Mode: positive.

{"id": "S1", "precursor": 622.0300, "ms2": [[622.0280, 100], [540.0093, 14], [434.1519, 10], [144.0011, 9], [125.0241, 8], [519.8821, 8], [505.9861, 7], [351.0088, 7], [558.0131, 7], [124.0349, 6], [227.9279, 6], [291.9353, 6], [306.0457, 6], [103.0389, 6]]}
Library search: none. No formula scored well. Losses from the precursor: CH2O2 + H2O to 558.0131. Eluted at 5.2 min.

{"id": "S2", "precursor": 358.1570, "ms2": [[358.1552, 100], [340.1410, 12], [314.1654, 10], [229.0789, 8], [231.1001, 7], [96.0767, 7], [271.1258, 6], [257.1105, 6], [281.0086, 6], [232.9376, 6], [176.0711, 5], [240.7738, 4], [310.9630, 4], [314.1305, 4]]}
Ion formula C19H21FN3O3+; adduct and structure open. This scan alone may not settle the call. Eluted at 3.6 min.

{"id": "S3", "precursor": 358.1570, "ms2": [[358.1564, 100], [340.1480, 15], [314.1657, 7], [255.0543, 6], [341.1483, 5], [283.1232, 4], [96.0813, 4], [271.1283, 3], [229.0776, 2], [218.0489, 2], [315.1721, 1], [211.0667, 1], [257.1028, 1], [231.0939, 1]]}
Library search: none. No formula scored well. Losses from the precursor: CO2 to 314.1657, C2H5NO2 to 283.1232. Eluted at 3.6 min.

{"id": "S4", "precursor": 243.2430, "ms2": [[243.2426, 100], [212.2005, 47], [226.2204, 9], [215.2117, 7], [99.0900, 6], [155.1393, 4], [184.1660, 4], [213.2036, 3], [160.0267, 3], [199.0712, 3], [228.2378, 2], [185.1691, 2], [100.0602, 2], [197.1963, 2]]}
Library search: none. No formula scored well. Losses from the precursor: C2H4 to 215.2117, CH5N to 212.2005. Eluted at 5.4 min.

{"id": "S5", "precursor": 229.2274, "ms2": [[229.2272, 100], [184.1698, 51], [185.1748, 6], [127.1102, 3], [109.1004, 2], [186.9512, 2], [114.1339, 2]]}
Ion formula probably C13H29N2O+. The call may need more than this one scan. Eluted at 4.3 min.

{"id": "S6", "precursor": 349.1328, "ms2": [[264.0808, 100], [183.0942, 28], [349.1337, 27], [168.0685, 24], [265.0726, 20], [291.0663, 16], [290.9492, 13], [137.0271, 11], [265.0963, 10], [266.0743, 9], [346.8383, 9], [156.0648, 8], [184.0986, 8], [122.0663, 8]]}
Fragments: 265.0963 C16H13N2O2+, 265.0726 C11H13N4O2S+, 183.0942 C9H15N2S+, 168.0685 C5H14NO3S+. Ion formula C16H21N4O3S+; adduct and structure open. Eluted at 4.7 min.

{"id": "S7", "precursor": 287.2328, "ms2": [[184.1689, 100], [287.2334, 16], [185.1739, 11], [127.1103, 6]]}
Likely carboxymethyl-dimethyl-[3-(octanoylamino)propyl]azanium, CCCCCCCC(=O)NCCC[N+](C)(C)CC(=O)[O-] (C15H30N2O3, [M+H]+). Confidence 0.81. Eluted at 4.6 min.
Possible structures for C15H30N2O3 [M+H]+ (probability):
  carboxymethyl-dimethyl-[3-(octanoylamino)propyl]azanium, CCCCCCCC(=O)NCCC[N+](C)(C)CC(=O)[O-] (81%)
  not listed (19%)

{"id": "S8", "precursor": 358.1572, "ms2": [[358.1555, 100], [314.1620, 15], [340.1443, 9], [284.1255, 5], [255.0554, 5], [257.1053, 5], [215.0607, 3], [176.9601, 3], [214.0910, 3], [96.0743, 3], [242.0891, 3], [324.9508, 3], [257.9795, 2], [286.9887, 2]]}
Ion formula C19H21FN3O3+; adduct and structure open. This scan alone may not settle the call. Eluted at 3.7 min.

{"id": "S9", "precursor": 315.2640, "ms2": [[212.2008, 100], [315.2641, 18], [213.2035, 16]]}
Ion formula probably C17H35N2O3+. Another ion of the same compound would help confirm this. Eluted at 5.5 min.

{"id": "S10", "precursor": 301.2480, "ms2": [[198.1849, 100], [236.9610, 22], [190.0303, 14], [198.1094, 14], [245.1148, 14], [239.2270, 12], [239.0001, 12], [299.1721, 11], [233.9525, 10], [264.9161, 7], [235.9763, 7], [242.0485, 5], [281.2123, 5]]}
Ion formula probably C16H33N2O3+. Eluted at 5.0 min.

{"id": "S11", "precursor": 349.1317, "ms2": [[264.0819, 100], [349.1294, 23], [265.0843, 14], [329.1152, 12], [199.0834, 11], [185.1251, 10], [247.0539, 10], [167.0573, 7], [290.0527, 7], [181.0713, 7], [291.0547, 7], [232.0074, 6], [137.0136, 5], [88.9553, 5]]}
[M+H]+ of C16H20N4O3S: Torasemide, Cc1cccc(Nc2ccncc2S(=O)(=O)NC(=O)NC(C)C)c1. Eluted at 4.7 min.

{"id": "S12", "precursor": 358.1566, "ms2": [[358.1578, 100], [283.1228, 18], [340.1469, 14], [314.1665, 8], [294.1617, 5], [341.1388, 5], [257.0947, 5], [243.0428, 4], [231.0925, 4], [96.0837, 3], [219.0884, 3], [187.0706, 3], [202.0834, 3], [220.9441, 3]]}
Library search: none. No formula scored well. Losses from the precursor: CO2 to 314.1665, C2H5NO2 to 283.1228. Eluted at 3.6 min.

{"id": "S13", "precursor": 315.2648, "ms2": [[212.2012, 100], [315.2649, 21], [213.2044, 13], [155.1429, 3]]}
Ion formula probably C17H35N2O3+. Another ion of the same compound would help confirm this. Eluted at 5.6 min.

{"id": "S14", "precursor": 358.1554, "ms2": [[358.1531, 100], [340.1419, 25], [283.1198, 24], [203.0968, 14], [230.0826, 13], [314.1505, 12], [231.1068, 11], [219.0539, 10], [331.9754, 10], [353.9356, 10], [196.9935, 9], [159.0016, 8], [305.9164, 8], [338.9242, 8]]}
Fragment formulas: 340.1419 C19H19FN3O2+, 203.0968 C12H12FN2+. Likely Danofloxacin, CN1CC2CC1CN2c1cc2c(cc1F)c(=O)c(C(=O)O)cn2C1CC1 (C19H20FN3O3, [M+H]+). Eluted at 3.8 min.

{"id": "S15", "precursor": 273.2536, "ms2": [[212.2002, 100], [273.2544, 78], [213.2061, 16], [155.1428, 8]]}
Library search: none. Candidate ion formulas, none certain: C15H33N2O2+ 0.20. Eluted at 5.5 min.

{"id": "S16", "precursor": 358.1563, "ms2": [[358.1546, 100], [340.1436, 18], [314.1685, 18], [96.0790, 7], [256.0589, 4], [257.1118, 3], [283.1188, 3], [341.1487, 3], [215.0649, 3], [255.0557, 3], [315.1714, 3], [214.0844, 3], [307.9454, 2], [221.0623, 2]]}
Assigned ions: 340.1436 C19H19FN3O2+, 255.0557 C14H8FN2O2+. [M+H]+ of C19H20FN3O3; best candidate, uncertain: Danofloxacin, CN1CC2CC1CN2c1cc2c(cc1F)c(=O)c(C(=O)O)cn2C1CC1. Eluted at 3.7 min.

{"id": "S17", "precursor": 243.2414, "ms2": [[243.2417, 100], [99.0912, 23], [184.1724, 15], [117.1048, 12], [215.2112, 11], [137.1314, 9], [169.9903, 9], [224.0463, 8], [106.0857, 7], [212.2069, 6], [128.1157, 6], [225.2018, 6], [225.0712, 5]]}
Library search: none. No formula scored well. Eluted at 5.4 min.

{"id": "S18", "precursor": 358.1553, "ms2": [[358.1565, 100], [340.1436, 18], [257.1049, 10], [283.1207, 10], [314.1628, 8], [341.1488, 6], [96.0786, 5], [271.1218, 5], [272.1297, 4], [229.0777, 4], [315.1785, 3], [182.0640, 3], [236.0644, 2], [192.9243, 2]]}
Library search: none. Candidate ion formulas, none certain: C22H20N3O2+ 0.12. Losses from the precursor: H2O to 340.1436. Eluted at 3.7 min.

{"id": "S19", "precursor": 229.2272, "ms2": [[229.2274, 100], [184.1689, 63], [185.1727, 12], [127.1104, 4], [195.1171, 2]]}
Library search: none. Candidate ion formulas, none certain: C13H29N2O+ 0.26. Losses from the precursor: C2H7N to 184.1689. Eluted at 4.2 min.

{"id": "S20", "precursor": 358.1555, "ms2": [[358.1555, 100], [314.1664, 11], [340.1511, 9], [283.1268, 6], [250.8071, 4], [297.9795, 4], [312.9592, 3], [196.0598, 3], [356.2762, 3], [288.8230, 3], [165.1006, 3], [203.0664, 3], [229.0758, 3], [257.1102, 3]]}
Ion formula C19H21FN3O3+; adduct and structure open. Eluted at 3.7 min.

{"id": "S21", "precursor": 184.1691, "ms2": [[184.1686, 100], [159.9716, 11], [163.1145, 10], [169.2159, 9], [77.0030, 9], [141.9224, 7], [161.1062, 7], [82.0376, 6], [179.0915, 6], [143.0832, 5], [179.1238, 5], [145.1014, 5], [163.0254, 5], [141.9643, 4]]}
Ion formula C11H22NO+; adduct and structure open. Possibly formed in the source. Eluted at 4.3 min.

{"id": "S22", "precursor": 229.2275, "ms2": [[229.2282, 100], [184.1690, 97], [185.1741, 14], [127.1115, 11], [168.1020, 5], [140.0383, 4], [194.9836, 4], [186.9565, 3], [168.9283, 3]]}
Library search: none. Candidate ion formulas, none certain: C13H29N2O+ 0.18. Losses from the precursor: C2H7N to 184.1690. Eluted at 4.4 min.

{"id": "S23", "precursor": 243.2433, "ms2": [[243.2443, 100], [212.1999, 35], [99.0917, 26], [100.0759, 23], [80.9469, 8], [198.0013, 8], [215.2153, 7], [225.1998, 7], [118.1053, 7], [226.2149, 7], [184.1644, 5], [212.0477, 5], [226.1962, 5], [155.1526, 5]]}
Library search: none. No formula scored well. Losses from the precursor: NH3 to 226.2149, CH5N to 212.1999. Eluted at 5.4 min.

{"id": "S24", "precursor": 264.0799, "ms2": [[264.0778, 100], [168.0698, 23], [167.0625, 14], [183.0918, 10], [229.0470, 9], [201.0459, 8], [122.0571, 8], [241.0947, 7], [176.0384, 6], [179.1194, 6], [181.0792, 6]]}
Ion formula probably C12H14N3O2S+. Possibly formed in the source. Confidence 0.74. Eluted at 4.6 min.

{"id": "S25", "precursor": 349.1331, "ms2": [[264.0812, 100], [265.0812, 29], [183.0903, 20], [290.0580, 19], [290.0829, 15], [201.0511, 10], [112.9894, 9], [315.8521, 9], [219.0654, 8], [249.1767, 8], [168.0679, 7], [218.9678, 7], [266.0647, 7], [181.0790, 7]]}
[M+H]+ of C16H20N4O3S: Torasemide, Cc1cccc(Nc2ccncc2S(=O)(=O)NC(=O)NC(C)C)c1. Eluted at 4.7 min.

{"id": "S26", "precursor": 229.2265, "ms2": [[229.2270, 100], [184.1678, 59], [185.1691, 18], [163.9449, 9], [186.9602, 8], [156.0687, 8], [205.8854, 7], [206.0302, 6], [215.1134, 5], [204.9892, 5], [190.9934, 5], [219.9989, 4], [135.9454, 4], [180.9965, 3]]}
Likely N-[3-(dimethylamino)propyl]octanamide, CCCCCCCC(=O)NCCCN(C)C (C13H28N2O, [M+H]+). This scan alone may not settle the call. Confidence 0.73. Eluted at 4.2 min.
Possible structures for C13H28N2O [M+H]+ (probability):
  N-[3-(dimethylamino)propyl]octanamide, CCCCCCCC(=O)NCCCN(C)C (73%)
  not listed (27%)

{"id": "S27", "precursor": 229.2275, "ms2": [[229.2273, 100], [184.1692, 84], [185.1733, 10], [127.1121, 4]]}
Likely N-[3-(dimethylamino)propyl]octanamide, CCCCCCCC(=O)NCCCN(C)C (C13H28N2O, [M+H]+). Confidence 0.78. Eluted at 4.3 min.
Possible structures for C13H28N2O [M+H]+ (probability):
  N-[3-(dimethylamino)propyl]octanamide, CCCCCCCC(=O)NCCCN(C)C (78%)
  not listed (22%)

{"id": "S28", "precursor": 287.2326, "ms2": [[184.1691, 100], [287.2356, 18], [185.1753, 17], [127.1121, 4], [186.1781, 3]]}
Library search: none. Candidate ion formulas, none certain: C15H31N2O3+ 0.50. Eluted at 4.6 min.

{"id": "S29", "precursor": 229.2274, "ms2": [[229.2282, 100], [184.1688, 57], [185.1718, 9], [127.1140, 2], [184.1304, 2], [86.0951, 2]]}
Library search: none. Candidate ion formulas, none certain: C13H29N2O+ 0.21. Losses from the precursor: C2H7N to 184.1688. Eluted at 4.3 min.

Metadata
Acquired on: maXis
Run type: standard
Method: maXis
Dataset: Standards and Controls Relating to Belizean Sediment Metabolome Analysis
